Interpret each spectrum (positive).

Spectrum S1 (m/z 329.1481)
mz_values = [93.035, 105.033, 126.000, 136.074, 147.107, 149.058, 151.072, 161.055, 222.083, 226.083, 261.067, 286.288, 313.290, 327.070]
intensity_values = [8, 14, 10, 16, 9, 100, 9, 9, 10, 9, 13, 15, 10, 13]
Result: C18H21N2O4+; most likely C18H20N2O4 as [M+H]+. No structure assigned. A better scan would help confirm this. Observed at 139 s.
Fragment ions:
- 105.033: C7H5O+
- 136.074: C8H10NO+
- 149.058: C9H9O2+
- 151.072: C4H11N2O4+
- 161.055: C5H9N2O4+
- 226.083: C14H12NO2+
Ranked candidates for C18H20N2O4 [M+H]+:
- Tyr-Phe, NC(Cc1ccc(O)cc1)C(=O)NC(Cc1ccccc1)C(=O)O: 0.14
- something else: 0.86

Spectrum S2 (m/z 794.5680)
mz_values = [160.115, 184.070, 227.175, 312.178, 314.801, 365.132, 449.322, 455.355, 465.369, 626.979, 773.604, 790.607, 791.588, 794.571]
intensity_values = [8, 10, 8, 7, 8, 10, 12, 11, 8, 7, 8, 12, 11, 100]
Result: Best ion formula, uncertain: C45H81NO8P+. Observed at 472 s.
Fragment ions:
- 184.070: C5H15NO4P+
- 227.175: C17H23+
- 312.178: C16H26NO5+
- 449.322: C27H45O5+
- 794.571: C45H81NO8P+ precursor

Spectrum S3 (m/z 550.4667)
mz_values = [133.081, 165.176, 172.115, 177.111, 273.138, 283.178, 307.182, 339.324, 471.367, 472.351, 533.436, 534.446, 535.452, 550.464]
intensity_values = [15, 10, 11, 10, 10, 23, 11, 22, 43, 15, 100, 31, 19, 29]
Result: Best ion formula, uncertain: C30H64NO7+. A better scan would help confirm this. Observed at 487 s.

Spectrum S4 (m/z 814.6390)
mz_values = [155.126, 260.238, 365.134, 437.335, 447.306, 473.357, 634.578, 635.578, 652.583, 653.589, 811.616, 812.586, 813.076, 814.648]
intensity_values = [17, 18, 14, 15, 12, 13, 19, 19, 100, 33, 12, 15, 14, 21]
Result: Tentatively the lipid HexCer 40:2;O4 (C46H87NO10, [M+H]+). Observed at 539 s.
Fragment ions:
- 260.238: C18H30N+
- 437.335: C30H45O2+
- 634.578: C40H76NO4+
- 652.583: C40H78NO5+

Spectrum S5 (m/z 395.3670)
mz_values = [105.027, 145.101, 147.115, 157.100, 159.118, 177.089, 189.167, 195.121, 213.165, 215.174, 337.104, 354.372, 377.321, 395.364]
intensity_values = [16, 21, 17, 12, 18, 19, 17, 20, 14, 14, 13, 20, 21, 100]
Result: Best ion formula, uncertain: C29H47+. Observed at 557 s.

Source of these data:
Organism or sample type: Homo sapiens
MS platform: maXis
Sample metadata: material: skin swab
Project: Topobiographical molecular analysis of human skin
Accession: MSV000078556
